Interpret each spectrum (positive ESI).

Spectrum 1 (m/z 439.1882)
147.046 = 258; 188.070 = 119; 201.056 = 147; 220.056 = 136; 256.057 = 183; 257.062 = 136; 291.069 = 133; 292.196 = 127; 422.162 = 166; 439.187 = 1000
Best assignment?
Best ion formula, uncertain: C24H27N2O6+. This scan alone may not settle the call. Elutes at 2.8 min.

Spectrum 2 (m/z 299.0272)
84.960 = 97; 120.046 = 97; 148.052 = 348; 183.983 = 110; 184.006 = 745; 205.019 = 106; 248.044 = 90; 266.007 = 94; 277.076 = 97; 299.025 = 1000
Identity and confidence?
Ion C10H11N4O3S2+, likely [M+H]+ of C10H10N4O3S2; structure open. This scan alone may not settle the call. Elutes at 2.5 min.
Possible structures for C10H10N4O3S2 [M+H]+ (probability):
  Cc1nnc(NS(=O)(=O)c2ccc(NC=O)cc2)s1 (in silico) (0.08)
  4-[(5-methyl-1,3,4-thiadiazol-2-yl)sulfamoyl]benzamide, Cc1nnc(NS(=O)(=O)c2ccc(C(N)=O)cc2)s1 (0.04)
  none of these (0.88)
Fragment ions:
  120.046: C7H6NO+
  184.006: C7H6NO3S+
  299.025: C10H11N4O3S2+ (precursor)

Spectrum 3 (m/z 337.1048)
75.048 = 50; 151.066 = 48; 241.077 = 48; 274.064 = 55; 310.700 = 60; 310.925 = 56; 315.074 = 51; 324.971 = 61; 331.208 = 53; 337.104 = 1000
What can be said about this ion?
Composition C18H18NaO5+; not identified further. Another ion of the same compound would help confirm this. Elutes at 2.4 min.

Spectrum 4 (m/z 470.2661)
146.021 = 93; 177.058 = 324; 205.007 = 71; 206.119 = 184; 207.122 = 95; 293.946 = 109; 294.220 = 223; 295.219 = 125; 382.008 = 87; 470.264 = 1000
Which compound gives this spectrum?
Best ion formula, uncertain: C26H36N3O5+. Elutes at 2.7 min.

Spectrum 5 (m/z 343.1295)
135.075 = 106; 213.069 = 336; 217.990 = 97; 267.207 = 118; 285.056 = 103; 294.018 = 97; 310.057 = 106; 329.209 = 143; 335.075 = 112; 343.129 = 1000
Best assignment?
Best ion formula, uncertain: C18H19N2O5+. This scan alone may not settle the call. Elutes at 2.3 min.

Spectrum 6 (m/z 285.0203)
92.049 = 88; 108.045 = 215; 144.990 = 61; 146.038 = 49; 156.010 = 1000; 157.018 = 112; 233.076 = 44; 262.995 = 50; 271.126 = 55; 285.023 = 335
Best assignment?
[M+H]+ of C10H9ClN4O2S; best candidate, uncertain: Sulfachloropyridazine, Nc1ccc(S(=O)(=O)Nc2ccc(Cl)nn2)cc1. Likely class: Benzene and substituted derivatives. Elutes at 2.6 min.
Possible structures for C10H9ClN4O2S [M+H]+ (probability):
  Sulfachloropyridazine, Nc1ccc(S(=O)(=O)Nc2ccc(Cl)nn2)cc1 (0.57)
  Sulfaclozine, Nc1ccc(S(=O)(=O)Nc2cncc(Cl)n2)cc1 (0.37)
  none of these (0.06)
Fragment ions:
  92.049: C6H6N+
  108.045: C6H6NO+
  285.023: C10H10ClN4O2S+ (precursor)

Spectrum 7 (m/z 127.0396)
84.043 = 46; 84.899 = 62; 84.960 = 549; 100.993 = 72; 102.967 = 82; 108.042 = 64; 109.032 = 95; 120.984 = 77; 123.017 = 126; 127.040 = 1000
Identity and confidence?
Best ion formula, uncertain: C6H7O3+. Elutes at 1.4 min.

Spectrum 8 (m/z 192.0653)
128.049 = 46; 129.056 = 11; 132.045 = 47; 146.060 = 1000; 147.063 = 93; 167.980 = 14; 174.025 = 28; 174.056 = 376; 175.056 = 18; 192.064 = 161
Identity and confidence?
Likely (2-oxo-2,3-dihydro-1H-indol-3-yl)acetic acid, O=C(O)CC1C(O)=Nc2ccccc21 (C10H9NO3, [M+H]+). Likely class: Indoles and derivatives. Elutes at 2.2 min.
Possible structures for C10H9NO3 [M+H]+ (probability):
  (2-oxo-2,3-dihydro-1H-indol-3-yl)acetic acid, O=C(O)CC1C(O)=Nc2ccccc21 (0.78)
  4-hydroxy-1,2-dihydroquinoline-2-carboxylic acid, O=C(O)C1C=C(O)c2ccccc2N1 (0.03)
  none of these (0.19)
Fragment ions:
  128.049: C9H6N+ loss of CH2O2 + H2O
  132.045: C8H6NO+ (*C1C(O)=Nc2ccccc21)
  146.060: C9H8NO+ loss of CH2O2
  174.056: C10H8NO2+ loss of H2O
  192.064: C10H10NO3+ (precursor)

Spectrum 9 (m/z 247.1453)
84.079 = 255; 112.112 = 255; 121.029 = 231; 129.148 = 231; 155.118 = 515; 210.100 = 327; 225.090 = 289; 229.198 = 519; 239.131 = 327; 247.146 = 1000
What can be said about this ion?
Best ion formula, uncertain: C14H19N2O2+. This scan alone may not settle the call. Much of the strong signal is not assigned to this ion. Elutes at 2.5 min.

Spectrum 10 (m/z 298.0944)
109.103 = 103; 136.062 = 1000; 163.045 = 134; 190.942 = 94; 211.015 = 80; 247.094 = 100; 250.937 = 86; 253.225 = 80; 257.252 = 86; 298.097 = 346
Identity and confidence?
Ion C11H16N5O3S+, likely [M+H]+ of C11H15N5O3S; structure open. This scan alone may not settle the call. Elutes at 1.1 min.
Fragment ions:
  136.062: C5H6N5+
  298.097: C11H16N5O3S+ (precursor)

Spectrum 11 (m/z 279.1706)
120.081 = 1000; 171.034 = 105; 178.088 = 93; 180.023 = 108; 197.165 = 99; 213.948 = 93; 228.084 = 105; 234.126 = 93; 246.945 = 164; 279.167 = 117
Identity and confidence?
Ion C15H23N2O3+, likely [M+H]+ of C15H22N2O3; structure open. Likely class: Carboxylic acids and derivatives. Elutes at 2.5 min.
Fragment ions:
  120.081: C8H10N+
  197.165: C11H21N2O+ loss of C4H2O2

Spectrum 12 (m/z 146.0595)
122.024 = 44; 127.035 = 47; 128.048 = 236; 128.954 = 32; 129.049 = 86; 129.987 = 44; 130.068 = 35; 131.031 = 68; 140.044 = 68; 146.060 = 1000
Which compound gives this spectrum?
Best ion formula, uncertain: C9H8NO+. Possibly formed in the source. Elutes at 2.2 min.

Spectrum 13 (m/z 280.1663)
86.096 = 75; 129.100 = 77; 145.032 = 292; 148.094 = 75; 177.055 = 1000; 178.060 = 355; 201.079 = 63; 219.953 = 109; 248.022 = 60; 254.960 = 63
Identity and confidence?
Best ion formula, uncertain: C14H22N3O3+. Elutes at 1.6 min.
Fragment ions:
  86.096: C5H12N+
  177.055: C10H9O3+

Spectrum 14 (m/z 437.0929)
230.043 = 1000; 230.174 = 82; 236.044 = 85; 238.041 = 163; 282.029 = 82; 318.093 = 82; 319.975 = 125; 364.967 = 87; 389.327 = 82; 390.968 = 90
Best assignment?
Best ion formula, uncertain: C20H18N2NaO8+. This scan alone may not settle the call. Elutes at 1.6 min.
Fragment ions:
  230.043: C10H9NNaO4+

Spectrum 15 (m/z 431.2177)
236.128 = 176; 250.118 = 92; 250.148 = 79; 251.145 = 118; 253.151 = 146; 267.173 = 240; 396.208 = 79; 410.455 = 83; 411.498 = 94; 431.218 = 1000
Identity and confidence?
Best ion formula, uncertain: C23H31N2O6+. Elutes at 2.8 min.
Fragment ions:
  236.128: C13H18NO3+
  251.145: C18H19O+
  267.173: C19H23O+
  431.218: C23H31N2O6+ (precursor)

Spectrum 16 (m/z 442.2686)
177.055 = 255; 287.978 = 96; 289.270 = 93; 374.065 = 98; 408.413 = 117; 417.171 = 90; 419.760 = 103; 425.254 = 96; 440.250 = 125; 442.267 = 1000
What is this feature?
Best ion formula, uncertain: C25H36N3O4+. This scan alone may not settle the call. Elutes at 2.6 min.

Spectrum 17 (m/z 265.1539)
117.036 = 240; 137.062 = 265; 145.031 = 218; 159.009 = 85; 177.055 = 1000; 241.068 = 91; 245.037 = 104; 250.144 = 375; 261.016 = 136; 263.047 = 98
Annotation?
[M+H]+ of C14H20N2O3; best candidate, uncertain: Feruloylputrescine, COc1cc(C=CC(=O)NCCCCN)ccc1O. Elutes at 1.0 min.

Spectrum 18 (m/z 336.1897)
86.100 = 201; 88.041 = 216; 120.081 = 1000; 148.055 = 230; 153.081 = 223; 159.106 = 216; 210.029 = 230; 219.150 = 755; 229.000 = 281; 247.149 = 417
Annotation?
Best ion formula, uncertain: C17H26N3O4+. This scan alone may not settle the call. Much of the strong signal is not assigned to this ion. Elutes at 1.8 min.

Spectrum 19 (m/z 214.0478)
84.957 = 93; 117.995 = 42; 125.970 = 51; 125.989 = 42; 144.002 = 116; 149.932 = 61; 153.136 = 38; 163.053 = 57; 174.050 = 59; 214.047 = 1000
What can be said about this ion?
Best ion formula, uncertain: C10H9NNaO3+. Another ion of the same compound would help confirm this. Elutes at 2.2 min.

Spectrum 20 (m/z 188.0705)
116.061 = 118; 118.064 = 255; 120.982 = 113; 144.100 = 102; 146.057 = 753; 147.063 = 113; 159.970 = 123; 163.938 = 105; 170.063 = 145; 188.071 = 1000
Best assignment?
Composition C11H10NO2+; not identified further. Elutes at 0.9 min.

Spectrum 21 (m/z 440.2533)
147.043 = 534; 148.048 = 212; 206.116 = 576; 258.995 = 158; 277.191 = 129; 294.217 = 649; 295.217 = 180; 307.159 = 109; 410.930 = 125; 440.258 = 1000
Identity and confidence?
Ion C25H34N3O4+, likely [M+H]+ of C25H33N3O4; structure open. Elutes at 2.5 min.
Possible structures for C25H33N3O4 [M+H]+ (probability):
  O=C(C=Cc1ccc(O)cc1)NCCCCNCCCNC(=O)CCc1ccc(O)cc1 (in silico) (0.11)
  none of these (0.89)
Fragment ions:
  206.116: C12H16NO2+
  277.191: C16H25N2O2+
  294.217: C16H28N3O2+
  295.217: C20H27N2+
  440.258: C25H34N3O4+ (precursor)

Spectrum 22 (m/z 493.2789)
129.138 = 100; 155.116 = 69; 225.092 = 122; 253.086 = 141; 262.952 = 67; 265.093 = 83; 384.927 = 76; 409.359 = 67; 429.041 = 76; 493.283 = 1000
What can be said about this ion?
Best ion formula, uncertain: C28H37N4O4+. This scan alone may not settle the call. Elutes at 2.4 min.

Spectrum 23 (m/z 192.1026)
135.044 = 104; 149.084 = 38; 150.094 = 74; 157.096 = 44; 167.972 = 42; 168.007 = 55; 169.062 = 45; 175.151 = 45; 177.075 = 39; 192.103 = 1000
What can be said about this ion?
Best ion formula, uncertain: C11H14NO2+. Elutes at 2.1 min.

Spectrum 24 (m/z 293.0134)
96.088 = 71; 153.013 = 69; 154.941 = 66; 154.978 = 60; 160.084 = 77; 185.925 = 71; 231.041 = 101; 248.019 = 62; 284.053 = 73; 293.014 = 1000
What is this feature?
Best ion formula, uncertain: C9H10N4NaO2S2+. This scan alone may not settle the call. Elutes at 2.2 min.

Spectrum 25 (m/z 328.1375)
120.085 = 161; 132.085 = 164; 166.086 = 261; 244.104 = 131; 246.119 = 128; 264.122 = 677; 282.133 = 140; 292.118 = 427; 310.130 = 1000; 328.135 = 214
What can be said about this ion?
Best ion formula, uncertain: C15H22NO7+. Elutes at 0.6 min.
Fragment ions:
  166.086: C9H12NO2+
  264.122: C14H18NO4+ loss of CH2O2 + H2O
  282.133: C14H20NO5+ loss of CH2O2
  292.118: C15H18NO5+ loss of 2 H2O
  310.130: C15H20NO6+ loss of H2O

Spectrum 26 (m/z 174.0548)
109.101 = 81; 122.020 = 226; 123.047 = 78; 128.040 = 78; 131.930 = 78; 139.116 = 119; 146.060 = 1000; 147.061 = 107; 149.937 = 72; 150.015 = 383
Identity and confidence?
Composition C10H8NO2+; not identified further. This scan alone may not settle the call. Elutes at 2.1 min.
Possible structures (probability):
  (2-oxo-2,3-dihydro-1H-indol-3-yl)acetic acid, O=C(O)CC1C(O)=Nc2ccccc21 as [M+H-H2O]+ (0.21)
  N-Phenylmaleimide, O=C1C=CC(=O)N1c1ccccc1 as [M+H]+ (0.03)
  none of these (0.76)
Fragment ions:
  146.060: C9H8NO+ loss of CO

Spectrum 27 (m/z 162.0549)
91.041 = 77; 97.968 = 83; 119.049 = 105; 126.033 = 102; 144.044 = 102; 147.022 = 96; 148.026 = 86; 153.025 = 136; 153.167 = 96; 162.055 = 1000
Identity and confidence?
Best ion formula, uncertain: C9H8NO2+. Possibly formed in the source. Elutes at 1.5 min.

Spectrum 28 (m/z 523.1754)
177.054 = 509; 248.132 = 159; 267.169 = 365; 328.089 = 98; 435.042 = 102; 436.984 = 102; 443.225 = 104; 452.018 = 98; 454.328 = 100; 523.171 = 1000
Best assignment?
Ion C24H31N2O9S+, likely [M+H]+ of C24H30N2O9S; structure open. Likely class: Cinnamic acids and derivatives. This scan alone may not settle the call. Elutes at 2.9 min.
Possible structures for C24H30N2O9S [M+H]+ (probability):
  COc1cc(CCC(=O)NCCCCNC(=O)C=Cc2ccc(OS(=O)(=O)O)c(OC)c2)ccc1O (in silico) (0.17)
  none of these (0.83)
Fragment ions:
  177.054: C10H9O3+
  248.132: C11H22NO3S+
  267.169: C14H23N2O3+
  523.171: C24H31N2O9S+ (precursor)

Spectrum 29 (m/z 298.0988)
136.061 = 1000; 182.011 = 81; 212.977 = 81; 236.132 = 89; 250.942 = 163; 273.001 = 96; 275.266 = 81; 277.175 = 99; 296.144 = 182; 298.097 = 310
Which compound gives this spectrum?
Ion C11H16N5O3S+, likely [M+H]+ of C11H15N5O3S; structure open. This scan alone may not settle the call. Elutes at 1.0 min.
Possible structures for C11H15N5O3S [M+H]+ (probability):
  5'-methylthioadenosine, CSCC1OC(n2cnc3c(N)ncnc32)C(O)C1O (0.07)
  CSC1C(O)C(CO)OC1n1cnc2c(N)ncnc21 (0.06)
  2-(6-aminopurin-9-yl)-5-(1-sulfanylethyl)oxolane-3,4-diol, CC(S)C1OC(n2cnc3c(N)ncnc32)C(O)C1O (0.03)
  none of these (0.84)
Fragment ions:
  136.061: C5H6N5+
  298.097: C11H16N5O3S+ (precursor)

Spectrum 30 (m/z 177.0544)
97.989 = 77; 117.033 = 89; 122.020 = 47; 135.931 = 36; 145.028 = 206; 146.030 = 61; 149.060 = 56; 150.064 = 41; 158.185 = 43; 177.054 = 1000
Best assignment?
Ion C10H9O3+, likely [M+H]+ of C10H8O3; structure open. Elutes at 2.6 min.

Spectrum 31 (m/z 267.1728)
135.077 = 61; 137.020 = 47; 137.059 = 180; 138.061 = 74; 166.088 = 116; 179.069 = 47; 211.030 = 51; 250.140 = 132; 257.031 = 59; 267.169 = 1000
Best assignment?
Best ion formula, uncertain: C14H23N2O3+. This scan alone may not settle the call. Elutes at 1.0 min.

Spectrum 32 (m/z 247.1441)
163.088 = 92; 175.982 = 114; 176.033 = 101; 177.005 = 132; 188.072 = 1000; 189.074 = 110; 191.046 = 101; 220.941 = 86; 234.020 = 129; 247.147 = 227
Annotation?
Best ion formula, uncertain: C14H19N2O2+. Elutes at 1.3 min.
Fragment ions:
  163.088: C9H11N2O+ loss of C5H8O
  188.072: C11H10NO2+ loss of C3H9N
  247.147: C14H19N2O2+ (precursor)

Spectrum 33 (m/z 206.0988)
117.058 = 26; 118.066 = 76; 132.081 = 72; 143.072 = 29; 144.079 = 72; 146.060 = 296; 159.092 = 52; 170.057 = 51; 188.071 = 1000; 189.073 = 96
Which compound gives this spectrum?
By mass alone: 132.081 C9H10N+, 118.066 C8H8N+. Elutes at 0.9 min.

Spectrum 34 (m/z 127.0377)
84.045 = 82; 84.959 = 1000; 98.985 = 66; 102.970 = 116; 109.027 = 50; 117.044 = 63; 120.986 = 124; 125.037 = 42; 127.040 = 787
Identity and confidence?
Likely inorganic or metal-containing ion. Elutes at 0.6 min.

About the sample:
Organism: Homo sapiens
MS platform: impact
Method: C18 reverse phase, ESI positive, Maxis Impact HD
Clinical group: healthy
Time: day 24
Extract: ethanol-water (9:1)
Material: feces
Dataset: Malawi Legume Study
